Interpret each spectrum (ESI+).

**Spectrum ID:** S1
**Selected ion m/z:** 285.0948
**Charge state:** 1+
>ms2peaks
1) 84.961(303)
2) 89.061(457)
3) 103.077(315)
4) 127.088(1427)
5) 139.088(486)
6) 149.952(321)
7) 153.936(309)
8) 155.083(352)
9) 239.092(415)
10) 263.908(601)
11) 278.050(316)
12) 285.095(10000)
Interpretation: Tentative composition C11H18NaO7+. Another ion of the same compound would help confirm this. Retention 0.4 min.

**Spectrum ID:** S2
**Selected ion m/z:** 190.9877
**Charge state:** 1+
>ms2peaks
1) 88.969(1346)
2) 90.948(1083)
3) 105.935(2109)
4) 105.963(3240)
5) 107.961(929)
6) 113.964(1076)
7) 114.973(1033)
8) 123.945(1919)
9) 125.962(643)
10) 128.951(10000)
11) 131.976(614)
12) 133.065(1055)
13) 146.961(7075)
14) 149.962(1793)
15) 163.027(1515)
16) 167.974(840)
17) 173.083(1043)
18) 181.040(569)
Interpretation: Likely inorganic or metal-containing ion. Estimated probability 0.80. Retention 0.4 min.

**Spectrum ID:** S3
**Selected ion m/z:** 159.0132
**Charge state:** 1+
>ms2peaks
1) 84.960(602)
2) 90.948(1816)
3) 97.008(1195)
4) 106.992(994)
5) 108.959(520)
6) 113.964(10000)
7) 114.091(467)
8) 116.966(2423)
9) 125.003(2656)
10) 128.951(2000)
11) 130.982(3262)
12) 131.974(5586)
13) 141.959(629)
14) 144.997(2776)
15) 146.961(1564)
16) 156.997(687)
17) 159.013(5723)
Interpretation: Likely inorganic or metal-containing ion. Estimated probability 0.80. Retention 0.4 min.

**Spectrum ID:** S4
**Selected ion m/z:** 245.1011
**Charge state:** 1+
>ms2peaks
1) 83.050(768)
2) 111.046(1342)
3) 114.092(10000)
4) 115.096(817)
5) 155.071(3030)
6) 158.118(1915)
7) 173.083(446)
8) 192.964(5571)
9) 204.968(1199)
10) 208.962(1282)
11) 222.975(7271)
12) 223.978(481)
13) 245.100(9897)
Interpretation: Low-mass fragments fit 83.050 C5H7O+. Retention 0.4 min.

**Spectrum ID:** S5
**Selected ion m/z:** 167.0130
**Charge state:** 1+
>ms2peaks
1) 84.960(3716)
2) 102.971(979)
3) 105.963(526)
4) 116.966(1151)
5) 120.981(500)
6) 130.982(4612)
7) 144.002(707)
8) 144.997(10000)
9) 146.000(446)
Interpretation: Likely inorganic or metal-containing ion. Estimated probability 0.80. Retention 0.4 min.

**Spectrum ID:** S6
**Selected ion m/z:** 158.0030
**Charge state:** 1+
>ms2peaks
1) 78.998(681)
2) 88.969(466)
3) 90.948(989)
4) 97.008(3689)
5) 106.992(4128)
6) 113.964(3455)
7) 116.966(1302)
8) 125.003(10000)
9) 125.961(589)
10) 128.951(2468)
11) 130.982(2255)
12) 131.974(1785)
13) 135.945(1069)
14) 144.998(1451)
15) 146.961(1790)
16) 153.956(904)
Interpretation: Likely inorganic or metal-containing ion. Estimated probability 0.80. Retention 0.4 min.

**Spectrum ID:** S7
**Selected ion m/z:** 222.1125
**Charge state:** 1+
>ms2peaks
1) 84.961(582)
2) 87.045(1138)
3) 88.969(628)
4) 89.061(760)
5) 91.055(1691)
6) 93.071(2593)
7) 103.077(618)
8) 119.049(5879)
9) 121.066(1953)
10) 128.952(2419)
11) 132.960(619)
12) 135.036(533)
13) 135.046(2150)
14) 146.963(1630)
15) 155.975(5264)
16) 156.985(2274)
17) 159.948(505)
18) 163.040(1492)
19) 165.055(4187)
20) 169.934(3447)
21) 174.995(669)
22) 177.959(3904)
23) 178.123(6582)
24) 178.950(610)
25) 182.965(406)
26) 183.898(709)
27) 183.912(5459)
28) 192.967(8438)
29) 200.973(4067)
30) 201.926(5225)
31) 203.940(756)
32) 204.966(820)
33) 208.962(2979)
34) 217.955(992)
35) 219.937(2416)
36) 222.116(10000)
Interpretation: Losses from the precursor: CO2 to 178.123, C3H9N to 163.040. Low-mass fragments fit 121.066 C8H9O+, 103.077 C5H11O2+, 93.071 C7H9+, 91.055 C7H7+, 89.061 C4H9O2+, 87.045 C4H7O2+. Retention 0.4 min.

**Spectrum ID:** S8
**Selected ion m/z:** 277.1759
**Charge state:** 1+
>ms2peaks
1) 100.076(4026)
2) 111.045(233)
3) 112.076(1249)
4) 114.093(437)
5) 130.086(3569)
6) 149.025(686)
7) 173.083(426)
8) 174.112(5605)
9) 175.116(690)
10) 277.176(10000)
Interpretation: Likely formula C12H24N2O5 ([M+H]+, ion C12H25N2O5+). This scan alone may not settle the call. Estimated probability 0.86. Retention 0.4 min.
Peak formulas, by exact mass: 277.176 = precursor; 174.112 = C8H16NO3+; 149.025 = C8H5O3+; 130.086 = C6H12NO2+; 114.093 = C6H12NO+; 112.076 = C6H10NO+; 111.045 = C6H7O2+; 100.076 = C5H10NO+
Possible structures for C12H24N2O5 [M+H]+ (probability): 13% [O-][N+]1(CCOCC[N+]2([O-])CCOCC2)CCOCC1 (in silico); 3% 4-[2-(2-morpholin-4-yloxyethoxy)ethoxy]morpholine, C(CON1CCOCC1)OCCON1CCOCC1; 84% not listed

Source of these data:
Organism or sample type: Homo sapiens
MS platform: Q Exactive
Preparation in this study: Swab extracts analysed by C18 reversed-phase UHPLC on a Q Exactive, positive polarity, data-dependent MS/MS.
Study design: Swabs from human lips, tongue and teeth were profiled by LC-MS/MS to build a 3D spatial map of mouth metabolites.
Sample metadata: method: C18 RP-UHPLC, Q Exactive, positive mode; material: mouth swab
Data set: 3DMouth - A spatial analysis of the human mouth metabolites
